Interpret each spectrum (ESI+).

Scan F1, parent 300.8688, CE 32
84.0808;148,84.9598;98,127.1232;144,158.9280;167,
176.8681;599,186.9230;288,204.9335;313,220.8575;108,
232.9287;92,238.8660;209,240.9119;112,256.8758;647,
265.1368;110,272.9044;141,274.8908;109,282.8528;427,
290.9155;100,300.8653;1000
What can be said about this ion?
Likely inorganic or metal-containing ion. The spectrum may be mixed. Elutes at 0.5 min.

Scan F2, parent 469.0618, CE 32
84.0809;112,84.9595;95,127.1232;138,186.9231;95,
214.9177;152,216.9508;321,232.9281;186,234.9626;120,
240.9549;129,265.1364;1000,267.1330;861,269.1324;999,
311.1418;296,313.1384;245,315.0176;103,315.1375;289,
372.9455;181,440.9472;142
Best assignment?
By mass alone: 127.1232 C7H15N2+, 84.0809 C5H10N+. No formula scored well. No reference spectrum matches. Elutes at 0.5 min.

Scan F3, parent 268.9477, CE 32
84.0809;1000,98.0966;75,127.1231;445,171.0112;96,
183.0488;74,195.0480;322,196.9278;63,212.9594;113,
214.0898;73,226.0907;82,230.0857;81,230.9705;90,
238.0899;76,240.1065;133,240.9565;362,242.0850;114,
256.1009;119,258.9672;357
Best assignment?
No formula scored well. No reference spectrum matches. The spectrum may be mixed. Elutes at 0.5 min.

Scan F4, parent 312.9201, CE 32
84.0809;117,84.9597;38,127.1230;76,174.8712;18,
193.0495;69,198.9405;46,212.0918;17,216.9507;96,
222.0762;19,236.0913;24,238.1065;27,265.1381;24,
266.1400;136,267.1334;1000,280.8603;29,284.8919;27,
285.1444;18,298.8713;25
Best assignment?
By mass alone: 84.0809 C5H10N+. No formula scored well. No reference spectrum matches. The spectrum may be mixed. Elutes at 0.5 min.

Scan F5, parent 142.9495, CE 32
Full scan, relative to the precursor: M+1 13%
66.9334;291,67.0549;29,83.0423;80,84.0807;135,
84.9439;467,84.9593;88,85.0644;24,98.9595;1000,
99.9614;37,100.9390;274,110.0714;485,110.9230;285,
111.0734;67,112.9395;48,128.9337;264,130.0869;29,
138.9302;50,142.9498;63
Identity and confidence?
Neutral losses: CH4O to 110.9230, C2H2O to 100.9390, CO2 to 98.9595. No formula scored well. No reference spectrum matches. Elutes at 0.5 min.

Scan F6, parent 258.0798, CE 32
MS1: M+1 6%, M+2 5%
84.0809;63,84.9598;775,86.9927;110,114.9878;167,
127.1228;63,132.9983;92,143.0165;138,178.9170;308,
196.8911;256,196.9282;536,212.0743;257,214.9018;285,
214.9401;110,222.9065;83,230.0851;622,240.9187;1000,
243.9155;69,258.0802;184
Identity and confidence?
Neutral losses: CO to 230.0851, CH2O2 to 212.0743. By mass alone: 84.0809 C5H10N+. No formula scored well. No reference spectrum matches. Elutes at 0.5 min.

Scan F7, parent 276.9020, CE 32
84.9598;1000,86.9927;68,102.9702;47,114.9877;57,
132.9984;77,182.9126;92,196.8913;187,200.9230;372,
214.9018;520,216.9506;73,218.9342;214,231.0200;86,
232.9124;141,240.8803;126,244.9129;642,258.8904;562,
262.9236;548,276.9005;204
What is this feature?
Likely inorganic or metal-containing ion. The spectrum may be mixed. Elutes at 0.5 min.

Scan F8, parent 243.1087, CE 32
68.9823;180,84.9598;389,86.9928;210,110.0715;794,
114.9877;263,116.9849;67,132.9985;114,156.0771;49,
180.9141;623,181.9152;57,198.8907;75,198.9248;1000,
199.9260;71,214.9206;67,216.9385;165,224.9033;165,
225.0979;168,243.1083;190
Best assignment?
Ion formula C9H15N4O4+; adduct and structure open. A better scan would help confirm this. Some main peaks are unassigned, so the spectrum may be mixed. The spectrum may be mixed. Elutes at 0.5 min.

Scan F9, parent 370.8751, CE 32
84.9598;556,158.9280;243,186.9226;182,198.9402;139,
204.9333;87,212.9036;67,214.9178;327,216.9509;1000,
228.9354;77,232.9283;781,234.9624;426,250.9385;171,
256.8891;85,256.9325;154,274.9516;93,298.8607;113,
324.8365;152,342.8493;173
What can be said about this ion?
Likely inorganic or metal-containing ion. The spectrum may be mixed. Elutes at 0.5 min.

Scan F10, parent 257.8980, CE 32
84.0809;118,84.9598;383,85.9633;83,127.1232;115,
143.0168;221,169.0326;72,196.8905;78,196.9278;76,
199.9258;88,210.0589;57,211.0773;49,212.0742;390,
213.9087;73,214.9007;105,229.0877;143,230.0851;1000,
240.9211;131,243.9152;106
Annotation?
No formula scored well. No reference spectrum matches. The spectrum may be mixed. Elutes at 0.5 min.

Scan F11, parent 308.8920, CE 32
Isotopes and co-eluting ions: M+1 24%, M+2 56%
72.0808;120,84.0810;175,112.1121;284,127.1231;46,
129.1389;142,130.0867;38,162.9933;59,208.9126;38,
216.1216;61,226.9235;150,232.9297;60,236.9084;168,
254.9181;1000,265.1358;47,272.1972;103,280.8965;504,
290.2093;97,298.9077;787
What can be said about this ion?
Neutral losses: CO to 280.8965. By mass alone: 84.0810 C5H10N+, 72.0808 C4H10N+. Possible markers: 84.0810 (lysine or pipecolate immonium). No formula scored well. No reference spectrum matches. Elutes at 0.5 min.

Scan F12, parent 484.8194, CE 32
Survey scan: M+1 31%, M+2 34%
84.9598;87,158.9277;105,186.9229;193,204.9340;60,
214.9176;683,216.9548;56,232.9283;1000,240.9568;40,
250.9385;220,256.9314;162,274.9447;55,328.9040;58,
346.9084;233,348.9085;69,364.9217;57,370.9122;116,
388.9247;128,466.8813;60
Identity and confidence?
Likely inorganic or metal-containing ion. Elutes at 0.5 min.

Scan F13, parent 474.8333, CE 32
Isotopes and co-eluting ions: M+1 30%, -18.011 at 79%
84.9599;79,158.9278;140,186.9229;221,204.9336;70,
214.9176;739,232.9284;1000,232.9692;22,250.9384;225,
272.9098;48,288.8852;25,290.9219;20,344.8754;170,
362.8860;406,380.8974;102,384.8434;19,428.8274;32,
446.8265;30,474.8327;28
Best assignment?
Likely inorganic or metal-containing ion. Elutes at 0.5 min.

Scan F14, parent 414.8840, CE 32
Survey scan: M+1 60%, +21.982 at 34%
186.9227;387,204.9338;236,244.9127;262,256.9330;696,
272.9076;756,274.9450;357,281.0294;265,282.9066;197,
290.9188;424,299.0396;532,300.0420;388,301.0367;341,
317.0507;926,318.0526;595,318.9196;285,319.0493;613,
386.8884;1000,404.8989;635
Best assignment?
Likely inorganic or metal-containing ion. Elutes at 0.5 min.

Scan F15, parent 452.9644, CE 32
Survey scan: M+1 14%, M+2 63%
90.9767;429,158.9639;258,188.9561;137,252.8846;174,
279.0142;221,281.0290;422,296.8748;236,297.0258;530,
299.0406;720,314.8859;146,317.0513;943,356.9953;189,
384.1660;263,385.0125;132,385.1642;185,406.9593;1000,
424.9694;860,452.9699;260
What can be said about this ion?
Neutral losses: CO to 424.9694, CH2O2 to 406.9593. No formula scored well. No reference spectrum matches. Elutes at 0.6 min.

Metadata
Organism or sample type: Homo sapiens
Acquired on: Thermo Q Exactive HF-X Orbitrap
Study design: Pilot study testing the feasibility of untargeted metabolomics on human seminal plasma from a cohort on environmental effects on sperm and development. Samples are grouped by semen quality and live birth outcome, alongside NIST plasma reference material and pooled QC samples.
Birth outcome: Live birth
Clinical group: normal semen quality
Material: seminal plasma
This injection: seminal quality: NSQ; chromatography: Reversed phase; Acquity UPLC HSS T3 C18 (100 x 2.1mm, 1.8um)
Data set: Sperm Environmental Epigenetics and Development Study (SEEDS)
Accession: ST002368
